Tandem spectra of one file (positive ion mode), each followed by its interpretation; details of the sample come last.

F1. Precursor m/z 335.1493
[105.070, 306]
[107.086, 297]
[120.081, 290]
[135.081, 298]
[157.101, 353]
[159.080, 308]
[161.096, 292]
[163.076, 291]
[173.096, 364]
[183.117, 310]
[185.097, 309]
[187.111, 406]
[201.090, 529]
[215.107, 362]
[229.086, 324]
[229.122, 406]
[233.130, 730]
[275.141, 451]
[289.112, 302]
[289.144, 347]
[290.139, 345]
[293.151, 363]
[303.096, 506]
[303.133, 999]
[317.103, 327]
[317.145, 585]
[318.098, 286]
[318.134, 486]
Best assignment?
Neutral losses: CH2O2 to 289.144, C6H10O5 to 173.096. Fragments with one fitting formula: 135.081 C9H11O+, 120.081 C8H10N+, 107.086 C8H11+, 105.070 C8H9+. Commonly read as 120.081 (phenylalanine immonium), though other structures fit. No formula scored well. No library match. RT 4.8 min.

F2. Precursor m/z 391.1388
[83.050, 518] (C5H7O+)
[93.071, 498] (C7H9+)
[95.050, 552] (C6H7O+)
[105.071, 467] (C8H9+)
[109.066, 609] (C7H9O+)
[111.045, 449] (C6H7O2+)
[123.081, 482]
[133.102, 418]
[135.081, 464] (C9H11O+)
[149.023, 860] (C8H5O3+)
[157.102, 512] (C12H13+)
[171.118, 430]
[185.097, 448] (C13H13O+)
[189.092, 431] (C12H13O2+)
[197.098, 534]
[201.092, 538] (C13H13O2+)
[211.113, 456] (C15H15O+)
[257.120, 493]
[285.117, 511]
[331.123, 669]
[345.139, 608]
[346.133, 455]
[359.122, 540]
[359.162, 660]
[373.132, 999]
[373.181, 784]
[374.126, 573]
[374.165, 449]
What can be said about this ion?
Ion formula probably C20H23O8+. RT 4.8 min.
Ranked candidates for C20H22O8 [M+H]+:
Cordyanhydride A, CCC=CC1=C(CC(CC)CC2=C(CCC(=O)O)C(=O)OC2=O)C(=O)OC1=O 11%
other 89%

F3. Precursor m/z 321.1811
[95.050, 42] (C6H7O+)
[119.086, 36] (C9H11+)
[124.076, 39] (C7H10NO+)
[131.086, 45] (C10H11+)
[143.086, 40] (C11H11+)
[145.102, 41] (C11H13+)
[157.102, 50] (C12H13+)
[159.117, 38] (C12H15+)
[171.117, 37] (C13H15+)
[173.096, 49] (C12H13O+)
[187.112, 42] (C13H15O+)
[201.090, 52]
[215.107, 37] (C14H15O2+)
[244.097, 49] (C14H14NO3+)
[257.115, 47]
[260.202, 46]
[261.122, 70]
[275.131, 52]
[276.125, 54] (C15H18NO4+)
[278.211, 38]
[288.124, 38]
[289.120, 98]
[289.155, 423] (C16H21N2O3+)
[303.129, 84]
[303.166, 37]
[304.119, 84]
[304.154, 45] (C17H22NO4+)
[321.182, 999] (C17H25N2O4+ (precursor))
Annotation?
Ion formula probably C17H25N2O4+. A better scan would help confirm this. RT 4.8 min.

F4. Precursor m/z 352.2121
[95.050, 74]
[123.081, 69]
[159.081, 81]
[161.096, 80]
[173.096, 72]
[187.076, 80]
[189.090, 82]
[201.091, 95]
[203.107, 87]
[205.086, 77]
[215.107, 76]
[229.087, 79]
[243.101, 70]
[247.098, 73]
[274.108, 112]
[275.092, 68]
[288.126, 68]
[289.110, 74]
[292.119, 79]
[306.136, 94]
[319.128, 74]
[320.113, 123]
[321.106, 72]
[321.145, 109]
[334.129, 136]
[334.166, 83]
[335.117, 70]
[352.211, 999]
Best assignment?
Likely formula C19H26O5 ([M+NH4]+, ion C19H30NO5+). RT 4.9 min.

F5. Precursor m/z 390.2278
[69.034, 43] (C4H5O+)
[81.071, 37] (C6H9+)
[93.071, 36] (C7H9+)
[95.050, 39] (C6H7O+)
[105.070, 42] (C8H9+)
[107.086, 36] (C8H11+)
[109.065, 47] (C7H9O+)
[135.081, 41] (C9H11O+)
[177.091, 39] (C11H13O2+)
[185.097, 43] (C13H13O+)
[195.117, 39] (C15H15+)
[199.112, 44] (C14H15O+)
[211.112, 48] (C15H15O+)
[239.107, 53]
[245.953, 62]
[255.101, 37]
[257.118, 38] (C16H17O3+)
[285.114, 43]
[327.125, 39]
[331.123, 52]
[345.137, 57]
[359.123, 53]
[359.161, 37]
[372.146, 63]
[372.858, 68]
[373.130, 68]
[373.172, 47]
[390.230, 999] (C22H32NO5+ (precursor))
Identity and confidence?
Ion formula probably C22H32NO5+. RT 4.9 min.

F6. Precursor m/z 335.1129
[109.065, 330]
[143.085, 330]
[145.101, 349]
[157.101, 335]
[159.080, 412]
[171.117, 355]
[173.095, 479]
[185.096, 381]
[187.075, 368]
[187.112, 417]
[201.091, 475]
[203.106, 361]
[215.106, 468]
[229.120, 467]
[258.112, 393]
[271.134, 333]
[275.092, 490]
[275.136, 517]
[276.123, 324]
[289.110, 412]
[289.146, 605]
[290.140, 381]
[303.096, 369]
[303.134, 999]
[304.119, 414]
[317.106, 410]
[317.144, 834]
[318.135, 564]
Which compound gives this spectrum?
Ion formula probably C17H19O7+. Another ion of the same compound would help confirm this. RT 4.9 min.

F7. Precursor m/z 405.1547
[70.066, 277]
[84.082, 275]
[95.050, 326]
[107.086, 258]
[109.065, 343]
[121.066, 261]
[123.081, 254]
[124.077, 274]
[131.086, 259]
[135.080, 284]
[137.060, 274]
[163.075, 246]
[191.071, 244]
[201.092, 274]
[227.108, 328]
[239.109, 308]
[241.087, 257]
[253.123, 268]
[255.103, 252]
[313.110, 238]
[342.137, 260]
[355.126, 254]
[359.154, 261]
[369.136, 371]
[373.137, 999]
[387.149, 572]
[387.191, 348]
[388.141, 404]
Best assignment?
Fragments with one fitting formula: 135.080 C9H11O+, 131.086 C10H11+, 124.077 C7H10NO+, 121.066 C8H9O+, 109.065 C7H9O+, 107.086 C8H11+, 95.050 C6H7O+. No formula scored well. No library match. RT 4.9 min.

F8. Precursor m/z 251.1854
[57.034, 59] (C3H5O+)
[59.050, 999] (C3H7O+)
[117.091, 131] (C6H13O2+)
[251.183, 84] (C12H27O5+ (precursor))
What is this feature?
[M+H]+ of C12H26O5; best candidate, uncertain: Tetrapropylene glycol, CC(O)COC(C)COC(C)COC(C)CO. Likely class: Organooxygen compounds. RT 4.9 min.
Ranked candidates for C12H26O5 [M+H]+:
Tetrapropylene glycol, CC(O)COC(C)COC(C)COC(C)CO 53%
CC(O)COCC(C)OC(C)COCC(C)O 7%
1-[2-[2-(2-hydroxypropoxy)propoxy]propoxy]propan-2-ol, CC(O)COCC(C)OCC(C)OCC(C)O 6%
3-[3-[3-(3-hydroxypropoxy)propoxy]propoxy]propan-1-ol, OCCCOCCCOCCCOCCCO 4%
other 30%

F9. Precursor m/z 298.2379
[59.050, 34] (C3H7O+)
[81.071, 70] (C6H9+)
[93.071, 53] (C7H9+)
[95.086, 62] (C7H11+)
[98.097, 30] (C6H12N+)
[105.070, 35] (C8H9+)
[107.086, 56] (C8H11+)
[109.065, 38] (C7H9O+)
[119.086, 49] (C9H11+)
[121.065, 40] (C8H9O+)
[121.101, 45]
[123.081, 38]
[123.117, 44] (C9H15+)
[135.081, 39] (C9H11O+)
[143.016, 38]
[151.076, 41] (C9H11O2+)
[163.075, 35] (C10H11O2+)
[173.133, 57]
[177.091, 42]
[221.081, 33]
[224.165, 40] (C13H22NO2+)
[238.108, 46]
[252.123, 41]
[266.102, 44]
[280.118, 46]
[280.190, 84]
[280.226, 45]
[298.237, 999] (C17H32NO3+ (precursor))
Identity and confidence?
Ion formula probably C17H32NO3+. RT 4.9 min.

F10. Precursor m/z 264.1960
[58.066, 145] (C3H8N+)
[59.050, 31] (C3H7O+)
[69.071, 50] (C5H9+)
[91.055, 513] (C7H7+)
[92.058, 27]
[105.070, 36] (C8H9+)
[119.086, 40] (C9H11+)
[129.091, 28] (C7H13O2+)
[131.086, 32] (C10H11+)
[133.101, 33]
[135.081, 31] (C9H11O+)
[145.101, 35] (C11H13+)
[147.081, 31] (C10H11O+)
[159.080, 49]
[161.096, 34] (C11H13O+)
[172.133, 233] (C9H18NO2+)
[173.096, 36]
[175.111, 26]
[177.091, 36] (C11H13O2+)
[204.101, 44]
[205.083, 38]
[218.118, 29]
[219.100, 54]
[231.150, 36]
[232.097, 41]
[233.129, 37]
[246.112, 55]
[264.196, 999] (C16H26NO2+ (precursor))
Identity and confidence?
Likely formula C16H26NO2 ([M]+, ion C16H26NO2+). Likely class: Benzene and substituted derivatives. RT 4.9 min.

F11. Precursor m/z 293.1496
[109.065, 89] (C7H9O+)
[119.086, 98] (C9H11+)
[124.076, 235] (C7H10NO+)
[131.086, 95] (C10H11+)
[133.101, 88]
[145.101, 99] (C11H13+)
[159.081, 109] (C11H11O+)
[159.117, 113] (C12H15+)
[161.096, 110] (C11H13O+)
[162.091, 90]
[173.096, 125] (C12H13O+)
[177.091, 90] (C11H13O2+)
[187.075, 111] (C12H11O2+)
[187.111, 118] (C13H15O+)
[189.090, 91]
[190.086, 187]
[215.106, 122]
[216.102, 105] (C13H14NO2+)
[230.117, 116] (C14H16NO2+)
[234.112, 478] (C13H16NO3+)
[247.144, 267] (C14H19N2O2+)
[248.127, 252]
[261.125, 126] (C14H17N2O3+)
[262.109, 117] (C14H16NO4+)
[262.145, 108]
[275.137, 159]
[276.124, 255] (C15H18NO4+)
[293.150, 999] (C15H21N2O4+ (precursor))
What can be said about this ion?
Likely formula C15H20N2O4 ([M+H]+, ion C15H21N2O4+). RT 4.9 min.
Ranked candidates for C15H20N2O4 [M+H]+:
Bripiodionen, CC(C)C1OC(=C2C(=O)C(CC(N)=O)N=C2O)C=CC1C 26%
Epiderstatin, CC1CC(C)C(O)=NC1=CC(=O)CC1CC(=O)N=C(O)C1 24%
other 50%

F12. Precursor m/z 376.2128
[70.066, 36] (C4H8N+)
[72.082, 33] (C4H10N+)
[83.050, 38] (C5H7O+)
[86.097, 54] (C5H12N+)
[93.071, 44] (C7H9+)
[95.050, 31] (C6H7O+)
[107.086, 56] (C8H11+)
[109.065, 54] (C7H9O+)
[135.081, 33] (C9H11O+)
[153.091, 33] (C9H13O2+)
[185.097, 34] (C13H13O+)
[197.097, 31] (C14H13O+)
[199.112, 31] (C14H15O+)
[206.118, 124] (C12H16NO2+)
[213.092, 30] (C14H13O2+)
[215.106, 31]
[225.092, 33]
[227.107, 35] (C15H15O2+)
[317.105, 30]
[331.120, 34]
[331.160, 41]
[332.222, 39] (C20H30NO3+)
[345.106, 32]
[345.145, 38]
[358.205, 55]
[359.118, 36]
[359.160, 61]
[376.212, 999] (C21H30NO5+ (precursor))
Which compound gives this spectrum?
The ion is C21H30NO5+. A better scan would help confirm this. RT 4.9 min.
Ranked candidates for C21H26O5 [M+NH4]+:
prednisone, CC12C=CC(=O)C=C1CCC1C2C(=O)CC2(C)C1CCC2(O)C(=O)CO 15%
other 85%

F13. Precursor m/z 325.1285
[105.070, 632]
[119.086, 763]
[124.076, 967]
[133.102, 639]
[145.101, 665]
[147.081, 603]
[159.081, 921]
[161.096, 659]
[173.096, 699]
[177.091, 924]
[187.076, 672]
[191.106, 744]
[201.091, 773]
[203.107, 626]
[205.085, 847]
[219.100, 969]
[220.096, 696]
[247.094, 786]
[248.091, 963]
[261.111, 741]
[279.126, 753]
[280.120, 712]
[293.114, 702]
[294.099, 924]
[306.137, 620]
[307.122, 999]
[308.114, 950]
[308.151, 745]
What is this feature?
Likely formula C16H20O7 ([M+H]+, ion C16H21O7+). RT 5.0 min.

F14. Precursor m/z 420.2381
[69.034, 50] (C4H5O+)
[81.071, 45] (C6H9+)
[86.097, 83]
[93.071, 53] (C7H9+)
[107.086, 46] (C8H11+)
[109.065, 47] (C7H9O+)
[116.071, 46]
[120.082, 70]
[163.076, 44] (C10H11O2+)
[164.073, 50]
[173.097, 45] (C12H13O+)
[185.097, 48] (C13H13O+)
[199.113, 46] (C14H15O+)
[215.109, 49]
[227.072, 44] (C14H11O3+)
[255.103, 54]
[283.135, 44]
[297.115, 59]
[315.128, 52]
[329.143, 47]
[343.126, 65]
[357.137, 56]
[388.144, 45]
[389.134, 62]
[402.156, 48]
[403.139, 93]
[403.191, 56]
[420.241, 999] (C23H34NO6+ (precursor))
Annotation?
The ion is C23H34NO6+. RT 5.0 min.

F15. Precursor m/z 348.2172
[107.086, 13] (C8H11+)
[109.065, 11] (C7H9O+)
[122.061, 12] (C7H8NO+)
[124.076, 16] (C7H10NO+)
[124.112, 45] (C8H14N+)
[135.081, 13] (C9H11O+)
[145.101, 12] (C11H13+)
[156.103, 18] (C8H14NO2+)
[159.080, 12] (C11H11O+)
[185.096, 13] (C13H13O+)
[199.043, 11]
[201.092, 13] (C13H13O2+)
[228.067, 11]
[229.123, 13] (C15H17O2+)
[243.102, 15]
[257.118, 14]
[271.103, 14]
[289.113, 14]
[303.126, 19]
[304.226, 13]
[316.191, 252] (C19H26NO3+)
[317.110, 15]
[317.194, 35]
[330.137, 13]
[330.203, 17]
[331.122, 19]
[331.162, 17]
[348.217, 999] (C20H30NO4+ (precursor))
Which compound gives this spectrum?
Likely formula C20H29NO4 ([M+H]+, ion C20H30NO4+). RT 5.0 min.

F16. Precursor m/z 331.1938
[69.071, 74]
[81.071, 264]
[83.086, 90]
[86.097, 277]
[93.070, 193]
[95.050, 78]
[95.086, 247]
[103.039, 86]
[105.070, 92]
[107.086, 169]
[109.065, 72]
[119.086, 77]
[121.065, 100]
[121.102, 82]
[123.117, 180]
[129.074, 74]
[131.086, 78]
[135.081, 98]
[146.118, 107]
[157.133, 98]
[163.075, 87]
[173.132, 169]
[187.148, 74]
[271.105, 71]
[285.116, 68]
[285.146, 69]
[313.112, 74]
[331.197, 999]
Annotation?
Fragments with one fitting formula: 173.132 C13H17+, 146.118 C7H16NO2+, 131.086 C10H11+, 123.117 C9H15+, 121.065 C8H9O+, 119.086 C9H11+, 109.065 C7H9O+, 107.086 C8H11+, 105.070 C8H9+, 103.039 C4H7O3+, 95.086 C7H11+, 95.050 C6H7O+, 93.070 C7H9+, 86.097 C5H12N+, 83.086 C6H11+, 81.071 C6H9+, 69.071 C5H9+. Commonly read as 86.097 (leucine or isoleucine immonium), though other structures fit. Tentative formulas, best first: C20H28ClN2+ (score 0.19, explains 79%). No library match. RT 5.0 min.

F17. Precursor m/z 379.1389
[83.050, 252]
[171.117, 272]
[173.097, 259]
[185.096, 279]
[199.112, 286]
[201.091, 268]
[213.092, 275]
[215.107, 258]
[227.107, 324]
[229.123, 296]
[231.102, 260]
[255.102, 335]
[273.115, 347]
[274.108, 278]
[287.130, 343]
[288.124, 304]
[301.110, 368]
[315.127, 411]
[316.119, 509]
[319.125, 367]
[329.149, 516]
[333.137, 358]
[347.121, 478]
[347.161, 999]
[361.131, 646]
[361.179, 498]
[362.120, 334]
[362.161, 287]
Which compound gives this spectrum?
Likely formula C19H22O8 ([M+H]+, ion C19H23O8+). RT 5.0 min.

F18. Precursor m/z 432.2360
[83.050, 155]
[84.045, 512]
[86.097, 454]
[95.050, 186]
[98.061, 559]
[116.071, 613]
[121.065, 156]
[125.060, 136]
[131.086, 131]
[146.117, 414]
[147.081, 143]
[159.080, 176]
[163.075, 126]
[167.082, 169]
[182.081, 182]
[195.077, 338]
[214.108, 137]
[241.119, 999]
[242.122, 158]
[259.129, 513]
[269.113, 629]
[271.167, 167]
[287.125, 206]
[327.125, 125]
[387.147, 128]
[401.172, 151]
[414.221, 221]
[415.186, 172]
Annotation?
Fragments with one fitting formula: 167.082 C8H11N2O2+, 131.086 C10H11+, 125.060 C7H9O2+, 121.065 C8H9O+, 116.071 C5H10NO2+, 98.061 C5H8NO+, 95.050 C6H7O+, 86.097 C5H12N+, 84.045 C4H6NO+, 83.050 C5H7O+. Commonly read as 86.097 (leucine or isoleucine immonium), 84.045 (glutamate or glutamine fragment), though other structures fit. No formula scored well. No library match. RT 5.0 min.

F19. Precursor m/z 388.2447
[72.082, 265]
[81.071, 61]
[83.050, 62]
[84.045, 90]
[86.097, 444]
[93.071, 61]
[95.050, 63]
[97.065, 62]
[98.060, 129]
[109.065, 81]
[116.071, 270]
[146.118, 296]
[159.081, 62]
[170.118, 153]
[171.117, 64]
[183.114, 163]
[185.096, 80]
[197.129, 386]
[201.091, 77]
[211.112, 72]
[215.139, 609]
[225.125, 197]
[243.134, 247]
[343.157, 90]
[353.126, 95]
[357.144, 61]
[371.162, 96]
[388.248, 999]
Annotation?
Tentative formulas, best first: C18H34N3O6+ (score 0.83, explains 83%). The first would be C18H33N3O6 as [M+H]+. If C18H34N3O6+: main product ions: 243.134 C11H19N2O4+, 225.125 C11H17N2O3+, 215.139 C10H19N2O3+, 211.112 C15H15O+, 201.091 C13H13O2+, 197.129 C10H17N2O2+, 185.096 C13H13O+, 183.114 C9H15N2O2+, 171.117 C13H15+, 170.118 C9H16NO2+, 159.081 C11H11O+, 146.118 C7H16NO2+, 116.071 C5H10NO2+, 109.065 C7H9O+, 98.060 C5H8NO+, 97.065 C6H9O+, 95.050 C6H7O+, 93.071 C7H9+, 86.097 C5H12N+, 84.045 C4H6NO+, 83.050 C5H7O+, 81.071 C6H9+, 72.082 C4H10N+. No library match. RT 5.0 min.

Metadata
Listed for the study as a whole: Synechococcus, environmental samples
Instrument: Q Exactive
Method: Pos mode, MS2
Dataset: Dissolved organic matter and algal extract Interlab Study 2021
